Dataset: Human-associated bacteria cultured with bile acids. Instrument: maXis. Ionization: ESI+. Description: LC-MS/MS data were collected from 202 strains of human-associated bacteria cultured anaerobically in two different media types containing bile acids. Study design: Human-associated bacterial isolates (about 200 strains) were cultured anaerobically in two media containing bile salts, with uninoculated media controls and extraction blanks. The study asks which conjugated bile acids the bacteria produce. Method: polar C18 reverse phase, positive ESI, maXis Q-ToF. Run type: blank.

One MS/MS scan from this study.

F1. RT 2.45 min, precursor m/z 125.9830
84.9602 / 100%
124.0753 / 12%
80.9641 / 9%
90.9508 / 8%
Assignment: Reads as inorganic or metal-containing ion. (p = 0.65)
